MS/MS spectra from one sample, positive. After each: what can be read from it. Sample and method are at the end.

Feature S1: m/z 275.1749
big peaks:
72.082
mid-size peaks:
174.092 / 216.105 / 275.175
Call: Likely formula C16H22N2O2 ([M+H]+, ion C16H23N2O2+). Class: Indoles and derivatives. This scan alone may not settle the call. Confidence 0.90. RT 4.4 min.
Peak assignments: 72.082: C4H10N+; 174.092: C11H12NO+; 275.175: C16H23N2O2+ (precursor)

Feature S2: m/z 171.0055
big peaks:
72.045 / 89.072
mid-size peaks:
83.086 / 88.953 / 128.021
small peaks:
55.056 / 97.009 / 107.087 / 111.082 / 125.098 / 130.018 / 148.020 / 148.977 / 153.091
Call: Formula: undetermined. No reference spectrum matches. RT 4.4 min.

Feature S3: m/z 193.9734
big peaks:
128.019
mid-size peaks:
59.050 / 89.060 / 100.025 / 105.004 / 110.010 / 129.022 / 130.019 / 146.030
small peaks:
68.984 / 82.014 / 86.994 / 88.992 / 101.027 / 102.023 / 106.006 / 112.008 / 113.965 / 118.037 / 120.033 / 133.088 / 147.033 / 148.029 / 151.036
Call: Formula: undetermined. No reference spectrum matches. RT 4.4 min.

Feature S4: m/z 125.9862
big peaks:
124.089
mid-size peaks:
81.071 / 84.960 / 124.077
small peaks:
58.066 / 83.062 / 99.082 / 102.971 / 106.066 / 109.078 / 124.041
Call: Formula: undetermined. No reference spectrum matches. RT 4.3 min.

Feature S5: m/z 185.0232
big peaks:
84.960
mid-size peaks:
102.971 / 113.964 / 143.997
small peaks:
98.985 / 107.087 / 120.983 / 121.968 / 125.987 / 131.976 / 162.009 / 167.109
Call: Probably not a sample metabolite as such: calcium adduct ion, CaC6H8N3Na+. Confidence 0.73. RT 4.4 min.

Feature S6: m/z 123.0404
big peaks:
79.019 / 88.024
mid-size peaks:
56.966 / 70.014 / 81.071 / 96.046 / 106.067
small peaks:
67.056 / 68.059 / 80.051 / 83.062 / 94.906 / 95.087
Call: Formula: undetermined. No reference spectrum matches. RT 4.4 min.

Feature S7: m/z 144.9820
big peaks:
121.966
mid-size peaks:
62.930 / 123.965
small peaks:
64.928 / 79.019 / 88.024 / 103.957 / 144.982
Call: Reads as inorganic or metal-containing ion. Confidence 0.80. RT 4.4 min.

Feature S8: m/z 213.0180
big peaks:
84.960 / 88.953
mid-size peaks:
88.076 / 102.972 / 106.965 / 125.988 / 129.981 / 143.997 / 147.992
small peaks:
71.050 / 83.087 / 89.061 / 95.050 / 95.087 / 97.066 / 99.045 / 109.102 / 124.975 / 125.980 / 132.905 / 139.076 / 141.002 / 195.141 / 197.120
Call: Fragments with one fitting formula: 99.045 C5H7O2+. Formula: undetermined. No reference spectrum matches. RT 4.4 min.

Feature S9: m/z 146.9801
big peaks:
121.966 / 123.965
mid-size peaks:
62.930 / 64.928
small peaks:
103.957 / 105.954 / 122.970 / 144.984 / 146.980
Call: Reads as inorganic or metal-containing ion. Confidence 0.80. RT 4.4 min.

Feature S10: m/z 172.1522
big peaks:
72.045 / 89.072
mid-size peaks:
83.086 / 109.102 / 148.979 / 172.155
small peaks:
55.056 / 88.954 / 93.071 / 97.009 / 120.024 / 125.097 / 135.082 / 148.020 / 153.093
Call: Likely formula C9H18N2O ([M+H]+, ion C9H19N2O+). What was isolated is the M+1 isotope of that ion. Confidence 0.88. RT 4.3 min.

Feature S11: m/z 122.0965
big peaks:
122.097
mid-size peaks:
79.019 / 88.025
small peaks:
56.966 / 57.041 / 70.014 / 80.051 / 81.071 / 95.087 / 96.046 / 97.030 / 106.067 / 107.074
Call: The ion is C8H12N+. This scan alone may not settle the call. RT 4.3 min.

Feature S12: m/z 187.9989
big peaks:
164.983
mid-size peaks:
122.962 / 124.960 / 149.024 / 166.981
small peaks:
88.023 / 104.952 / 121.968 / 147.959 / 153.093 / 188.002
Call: Reads as inorganic or metal-containing ion. Confidence 0.80. RT 4.4 min.

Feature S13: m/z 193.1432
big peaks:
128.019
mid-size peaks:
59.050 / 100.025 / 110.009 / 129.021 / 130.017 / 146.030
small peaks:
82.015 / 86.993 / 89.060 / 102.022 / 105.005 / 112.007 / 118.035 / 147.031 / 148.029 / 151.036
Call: Ion formula probably C12H18NO+. What was isolated is the M+1 isotope of that ion. RT 4.4 min.

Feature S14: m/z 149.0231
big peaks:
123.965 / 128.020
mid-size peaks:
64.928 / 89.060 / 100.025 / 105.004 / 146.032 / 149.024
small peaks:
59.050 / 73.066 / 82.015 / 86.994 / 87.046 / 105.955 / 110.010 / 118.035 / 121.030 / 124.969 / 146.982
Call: Ion formula probably C8H5O3+. This spectrum alone may not be enough to confirm it. Much of the strong signal is not assigned to this ion. RT 4.4 min.

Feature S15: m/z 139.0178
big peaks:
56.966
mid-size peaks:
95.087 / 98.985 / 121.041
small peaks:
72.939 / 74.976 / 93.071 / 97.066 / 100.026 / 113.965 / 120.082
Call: Probably not a sample metabolite as such: calcium adduct ion, CaC4H7N2O+. This scan alone may not settle the call. Confidence 0.90. RT 4.4 min.

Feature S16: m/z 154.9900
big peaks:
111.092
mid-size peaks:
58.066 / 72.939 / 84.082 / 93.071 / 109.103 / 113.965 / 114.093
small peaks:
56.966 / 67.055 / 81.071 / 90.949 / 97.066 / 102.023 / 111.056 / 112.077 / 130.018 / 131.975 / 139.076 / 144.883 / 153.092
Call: Formula: undetermined. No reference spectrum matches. RT 4.4 min.

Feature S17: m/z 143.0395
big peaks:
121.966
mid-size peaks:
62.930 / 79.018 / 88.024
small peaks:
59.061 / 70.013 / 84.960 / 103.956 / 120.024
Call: Formula: undetermined. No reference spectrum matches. RT 4.4 min.

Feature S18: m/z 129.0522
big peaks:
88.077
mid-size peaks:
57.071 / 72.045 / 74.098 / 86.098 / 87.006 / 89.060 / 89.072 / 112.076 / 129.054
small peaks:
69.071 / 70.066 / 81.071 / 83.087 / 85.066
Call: Precursor loses C3H6 to 87.006. Fragments with one fitting formula: 89.060 C4H9O2+, 72.045 C3H6NO+, 57.071 C4H9+. Often a marker: 89.060 (polyethylene glycol unit); isomers are possible. Formula: undetermined. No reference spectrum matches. RT 4.4 min.

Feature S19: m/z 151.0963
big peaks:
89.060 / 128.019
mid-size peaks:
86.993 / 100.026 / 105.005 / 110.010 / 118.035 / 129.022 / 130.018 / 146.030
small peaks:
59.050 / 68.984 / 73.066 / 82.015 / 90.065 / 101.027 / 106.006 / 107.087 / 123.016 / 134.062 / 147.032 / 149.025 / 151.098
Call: The ion is C6H15O4+. Much of the strong signal is not assigned to this ion. RT 4.4 min.

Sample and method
Organism listed for the study: Law enforcement seizures, Powder
Preparation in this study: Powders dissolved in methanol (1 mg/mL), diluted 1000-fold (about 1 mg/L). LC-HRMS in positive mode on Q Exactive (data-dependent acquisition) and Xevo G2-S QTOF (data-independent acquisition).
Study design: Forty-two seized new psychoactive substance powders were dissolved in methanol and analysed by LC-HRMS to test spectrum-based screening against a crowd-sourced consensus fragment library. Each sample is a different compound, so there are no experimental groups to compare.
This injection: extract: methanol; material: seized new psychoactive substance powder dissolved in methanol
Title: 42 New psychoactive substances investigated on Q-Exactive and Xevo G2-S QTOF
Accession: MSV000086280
